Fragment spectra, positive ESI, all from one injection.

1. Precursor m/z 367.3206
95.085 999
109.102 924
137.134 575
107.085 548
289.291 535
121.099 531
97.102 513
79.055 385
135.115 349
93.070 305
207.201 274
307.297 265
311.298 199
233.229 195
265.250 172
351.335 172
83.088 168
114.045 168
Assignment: Composition C23H43O3+; not identified further. Eluted at 6.3 min.

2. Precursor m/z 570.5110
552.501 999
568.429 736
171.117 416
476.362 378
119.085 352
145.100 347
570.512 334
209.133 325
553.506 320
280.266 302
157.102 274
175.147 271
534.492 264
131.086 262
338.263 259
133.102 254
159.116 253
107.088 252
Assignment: Composition C34H68NO5+; not identified further. A better scan would help confirm this. Eluted at 7.7 min.

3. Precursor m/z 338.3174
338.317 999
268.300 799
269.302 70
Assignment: Tentative formulas, best first: C20H40N3O+ 0.18. Eluted at 6.5 min.

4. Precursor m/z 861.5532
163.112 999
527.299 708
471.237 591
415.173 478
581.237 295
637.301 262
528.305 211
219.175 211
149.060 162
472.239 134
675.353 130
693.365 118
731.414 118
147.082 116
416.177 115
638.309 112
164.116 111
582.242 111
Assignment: Small ions: 163.112 C11H15O+. Eluted at 7.6 min.

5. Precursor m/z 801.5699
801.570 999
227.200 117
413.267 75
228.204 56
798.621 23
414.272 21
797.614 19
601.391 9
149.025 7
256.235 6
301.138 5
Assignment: [M+Na]+ of C42H82O12; a weak lead is CCCCCCCCCCCC(=O)OCCOCCOCCOCCOCCOCCOCCOCCOCCOC(=O)CCCCCCCCCCC or something close to it. A better scan would help confirm this. Estimated probability 0.62. Eluted at 7.3 min.
Chance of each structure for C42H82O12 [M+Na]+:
CCCCCCCCCCCC(=O)OCCOCCOCCOCCOCCOCCOCCOCCOCCOC(=O)CCCCCCCCCCC, p=62%
none of these, p=38%

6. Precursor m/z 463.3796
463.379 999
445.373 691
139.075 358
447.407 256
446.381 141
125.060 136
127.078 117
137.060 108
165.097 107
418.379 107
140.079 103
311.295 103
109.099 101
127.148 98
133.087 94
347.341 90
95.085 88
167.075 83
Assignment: Tentative composition C29H51O4+. A better scan would help confirm this. Eluted at 7.2 min.

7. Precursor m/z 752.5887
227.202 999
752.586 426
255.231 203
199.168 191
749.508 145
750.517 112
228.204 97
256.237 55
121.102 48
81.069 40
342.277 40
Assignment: Tentative composition C40H82NO11+. Eluted at 7.5 min.

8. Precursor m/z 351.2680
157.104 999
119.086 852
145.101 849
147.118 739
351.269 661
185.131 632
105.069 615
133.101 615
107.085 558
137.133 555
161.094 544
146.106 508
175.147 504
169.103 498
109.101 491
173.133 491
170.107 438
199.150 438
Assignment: Composition C25H35O+; not identified further. Eluted at 7.7 min.

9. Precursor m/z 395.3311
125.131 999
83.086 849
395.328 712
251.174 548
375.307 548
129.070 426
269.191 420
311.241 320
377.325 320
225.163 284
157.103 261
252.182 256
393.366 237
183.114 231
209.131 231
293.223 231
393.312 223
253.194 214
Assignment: Small ions: 129.070 C10H9+, 83.086 C6H11+. Eluted at 6.9 min.

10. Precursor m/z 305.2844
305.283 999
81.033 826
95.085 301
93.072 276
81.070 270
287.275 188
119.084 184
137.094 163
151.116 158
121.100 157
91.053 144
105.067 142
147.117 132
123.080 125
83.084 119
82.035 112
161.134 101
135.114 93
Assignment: Tentative composition C21H37O+. A better scan would help confirm this. Eluted at 6.4 min.

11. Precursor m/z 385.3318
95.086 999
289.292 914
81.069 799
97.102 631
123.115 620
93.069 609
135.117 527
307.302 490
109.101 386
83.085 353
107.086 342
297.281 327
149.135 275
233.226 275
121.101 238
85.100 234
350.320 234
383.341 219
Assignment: Tentative composition C23H45O4+. This ion alone may not settle the call. Eluted at 6.3 min.

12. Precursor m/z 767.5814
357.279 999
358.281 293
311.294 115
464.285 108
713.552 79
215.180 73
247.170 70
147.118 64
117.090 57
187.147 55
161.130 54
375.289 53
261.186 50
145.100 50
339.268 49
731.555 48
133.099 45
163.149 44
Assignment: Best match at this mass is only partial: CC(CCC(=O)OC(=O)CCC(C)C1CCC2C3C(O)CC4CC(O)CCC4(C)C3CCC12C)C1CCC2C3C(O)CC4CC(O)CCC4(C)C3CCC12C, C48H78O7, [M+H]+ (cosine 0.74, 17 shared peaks). Eluted at 6.6 min.

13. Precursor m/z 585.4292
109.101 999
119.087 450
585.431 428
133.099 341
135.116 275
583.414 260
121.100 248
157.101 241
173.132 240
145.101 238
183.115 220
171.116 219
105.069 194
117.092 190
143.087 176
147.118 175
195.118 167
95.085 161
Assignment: [M+H]+ of C40H56O3; a weak lead is Antheraxanthin, CC(C=CC=C(C)C=CC1=C(C)CC(O)CC1(C)C)=CC=CC=C(C)C=CC=C(C)C=CC12OC1(C)CC(O)CC2(C)C or something close to it. Class: Prenol lipids. Estimated probability 0.61. Eluted at 7.0 min.
Chance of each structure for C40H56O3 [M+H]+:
capsanthin, CC(C=CC=C(C)C=CC(=O)C1(C)CC(O)CC1(C)C)=CC=CC=C(C)C=CC=C(C)C=CC1=C(C)CC(O)CC1(C)C, p=30%
Antheraxanthin, CC(C=CC=C(C)C=CC1=C(C)CC(O)CC1(C)C)=CC=CC=C(C)C=CC=C(C)C=CC12OC1(C)CC(O)CC2(C)C, p=26%
CC(=O)CCCC(C)(C)C(=O)C=CC(C)=CC=CC(C)=CC=CC=C(C)C=CC=C(C)C=CC12OC1(C)CCCC2(C)C, p=6%
none of these, p=38%

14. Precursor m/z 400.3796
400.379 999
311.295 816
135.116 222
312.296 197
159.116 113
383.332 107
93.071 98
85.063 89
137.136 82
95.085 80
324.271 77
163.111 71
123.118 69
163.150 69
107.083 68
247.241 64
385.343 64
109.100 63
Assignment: Tentative composition C24H50NO3+. A better scan would help confirm this. Estimated probability 0.60. Eluted at 7.2 min.
Chance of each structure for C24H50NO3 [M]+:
2-hydroxyethyl-dimethyl-(2-octadecanoyloxyethyl)azanium, CCCCCCCCCCCCCCCCCC(=O)OCC[N+](C)(C)CCO, p=31%
none of these, p=69%

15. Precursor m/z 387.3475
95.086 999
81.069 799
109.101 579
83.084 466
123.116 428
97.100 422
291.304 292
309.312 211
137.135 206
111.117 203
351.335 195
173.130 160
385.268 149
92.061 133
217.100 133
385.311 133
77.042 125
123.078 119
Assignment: Tentative composition C23H47O4+. This ion alone may not settle the call. Eluted at 7.0 min.

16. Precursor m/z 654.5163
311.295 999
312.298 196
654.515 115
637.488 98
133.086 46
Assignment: Likely CCCCCCCCCCCCCCCCCC(=O)OCCOCCOCCOCCOCCOCCOCCOCCO or a close isomer (C34H68O10, [M+NH4]+). Class: Fatty Acyls. Estimated probability 0.73. Eluted at 6.4 min.
Chance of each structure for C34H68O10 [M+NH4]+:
CCCCCCCCCCCCCCCCCC(=O)OCCOCCOCCOCCOCCOCCOCCOCCO, p=73%
none of these, p=27%

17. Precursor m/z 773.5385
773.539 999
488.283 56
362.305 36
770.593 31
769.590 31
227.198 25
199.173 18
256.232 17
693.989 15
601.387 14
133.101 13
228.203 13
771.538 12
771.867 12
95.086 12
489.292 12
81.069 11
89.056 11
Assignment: Composition C40H78NaO12+; not identified further. This ion alone may not settle the call. Eluted at 6.8 min.

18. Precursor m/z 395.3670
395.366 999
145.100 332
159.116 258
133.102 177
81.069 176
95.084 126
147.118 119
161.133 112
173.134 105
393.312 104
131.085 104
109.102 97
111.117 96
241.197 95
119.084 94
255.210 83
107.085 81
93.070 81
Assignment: Tentative composition C29H47+. Class: Steroids and steroid derivatives. Estimated probability 0.88. Eluted at 7.4 min.
Chance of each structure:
Ikshusterol, CCC(CCC(C)C1CCC2C3C(O)C=C4CC(O)CCC4(C)C3CCC12C)C(C)C as [M+H-2H2O]+, p=19%
Stigmast-4-ene-3,6-diol, CCC(CCC(C)C1CCC2C3CC(O)C4=CC(O)CCC4(C)C3CCC12C)C(C)C as [M+H-2H2O]+, p=4%
CCC(CCC(C)C1CCC2C3C=CC4=CC=CCC4(C)C3CCC12C)C(C)C as [M+H]+, p=4%
none of these, p=73%

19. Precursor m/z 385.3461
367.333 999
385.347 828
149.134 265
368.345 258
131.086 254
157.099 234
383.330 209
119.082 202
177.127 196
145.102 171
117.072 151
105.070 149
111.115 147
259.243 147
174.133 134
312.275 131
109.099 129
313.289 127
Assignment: Composition C27H45O+; not identified further. Eluted at 7.7 min.

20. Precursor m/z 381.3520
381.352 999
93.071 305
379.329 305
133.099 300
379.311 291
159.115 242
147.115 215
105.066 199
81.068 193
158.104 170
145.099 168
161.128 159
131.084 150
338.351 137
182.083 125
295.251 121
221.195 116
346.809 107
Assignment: Composition C28H45+; not identified further. A better scan would help confirm this. Much of the strong signal is not assigned to this ion. Eluted at 7.2 min.

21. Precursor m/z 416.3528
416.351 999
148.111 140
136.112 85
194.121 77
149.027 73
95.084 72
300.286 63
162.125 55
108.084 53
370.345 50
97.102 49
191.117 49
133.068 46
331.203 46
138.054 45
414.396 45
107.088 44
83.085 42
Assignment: Tentative composition C27H46NO2+. Eluted at 7.6 min.

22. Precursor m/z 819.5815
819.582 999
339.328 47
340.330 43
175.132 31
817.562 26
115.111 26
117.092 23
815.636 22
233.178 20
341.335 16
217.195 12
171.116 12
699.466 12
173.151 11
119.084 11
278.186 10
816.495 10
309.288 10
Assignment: Tentative composition C42H84NaO13+. This ion alone may not settle the call. Eluted at 6.8 min.

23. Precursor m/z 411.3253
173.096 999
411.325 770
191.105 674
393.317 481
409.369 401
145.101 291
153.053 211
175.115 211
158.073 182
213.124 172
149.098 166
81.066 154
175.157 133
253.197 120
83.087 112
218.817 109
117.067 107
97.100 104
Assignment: Composition C28H43O2+; not identified further. Eluted at 6.5 min.

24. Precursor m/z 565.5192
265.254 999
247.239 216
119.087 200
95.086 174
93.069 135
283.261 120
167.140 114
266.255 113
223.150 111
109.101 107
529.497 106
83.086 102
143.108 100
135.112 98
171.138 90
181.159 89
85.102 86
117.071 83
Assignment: Mass differences fit 2 H2O to 529.497. Composition C36H69O4+; not identified further. A better scan would help confirm this. Eluted at 6.8 min.

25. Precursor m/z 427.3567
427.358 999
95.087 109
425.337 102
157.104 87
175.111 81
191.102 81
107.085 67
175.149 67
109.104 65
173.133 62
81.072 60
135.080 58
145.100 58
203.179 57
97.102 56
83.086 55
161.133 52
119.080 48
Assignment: Tentative composition C29H47O2+. Eluted at 7.2 min.

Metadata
Sample origin: Homo sapiens
Instrument: maXis
Study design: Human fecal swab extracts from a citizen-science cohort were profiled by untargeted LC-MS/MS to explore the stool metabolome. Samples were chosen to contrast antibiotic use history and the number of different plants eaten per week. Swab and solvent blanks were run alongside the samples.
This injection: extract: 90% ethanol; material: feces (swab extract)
Title: AMG 500 09202016
Tags: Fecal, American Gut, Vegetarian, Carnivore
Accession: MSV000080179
